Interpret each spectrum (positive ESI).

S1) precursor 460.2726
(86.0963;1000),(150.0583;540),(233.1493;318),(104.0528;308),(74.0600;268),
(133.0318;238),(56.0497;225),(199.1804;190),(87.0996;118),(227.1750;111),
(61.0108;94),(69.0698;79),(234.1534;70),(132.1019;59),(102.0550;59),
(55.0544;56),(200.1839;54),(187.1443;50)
Ion formula probably C23H42NO6S+. A better scan would help confirm this. RT 4.5 min.
Peak assignments: 150.0583: C5H12NO2S+; 133.0318: C5H9O2S+; 132.1019: C6H14NO2+; 104.0528: C4H10NS+; 102.0550: C4H8NO2+; 86.0963: C5H12N+; 74.0600: C3H8NO+; 69.0698: C5H9+; 61.0108: C2H5S+; 56.0497: C3H6N+; 55.0544: C4H7+

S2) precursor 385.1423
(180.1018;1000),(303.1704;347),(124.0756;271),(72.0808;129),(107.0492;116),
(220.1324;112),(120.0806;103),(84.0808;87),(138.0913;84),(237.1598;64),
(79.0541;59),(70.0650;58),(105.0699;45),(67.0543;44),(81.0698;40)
Formula candidates: C17H25N2O6S+ 0.59. The first would be C17H24N2O6S as [M+H]+. Under C17H25N2O6S+: peaks explained: 303.1704 C17H23N2O3+, 237.1598 C13H21N2O2+, 220.1324 C13H18NO2+, 180.1018 C10H14NO2+, 138.0913 C8H12NO+, 124.0756 C7H10NO+, 120.0806 C8H10N+, 107.0492 C7H7O+, 105.0699 C8H9+, 84.0808 C5H10N+, 81.0698 C6H9+, 79.0541 C6H7+, 72.0808 C4H10N+, 70.0650 C4H8N+, 67.0543 C5H7+. RT 4.5 min.

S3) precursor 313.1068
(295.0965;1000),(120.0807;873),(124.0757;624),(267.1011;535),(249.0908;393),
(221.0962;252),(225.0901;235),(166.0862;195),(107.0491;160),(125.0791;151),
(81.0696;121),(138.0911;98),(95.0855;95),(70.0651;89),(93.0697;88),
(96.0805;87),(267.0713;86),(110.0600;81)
Losses from the precursor: H2O to 295.0965, CH2O2 to 267.1011, CH2O2 + H2O to 249.0908. By mass alone: 138.0911 C8H12NO+, 124.0757 C7H10NO+, 120.0807 C8H10N+, 110.0600 C6H8NO+, 107.0491 C7H7O+, 96.0805 C6H10N+, 95.0855 C7H11+, 93.0697 C7H9+, 81.0696 C6H9+, 70.0651 C4H8N+. Often a marker: 120.0807 (phenylalanine immonium); isomers are possible. RT 4.5 min.

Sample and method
Organism: Mus musculus
MS platform: Q Exactive
Extract: 70% methanol
Genotype: Baat knockout
Material: feces
Project: BAAT knockout mouse metabolome
Tags: Mouse, bile acid, BAAT
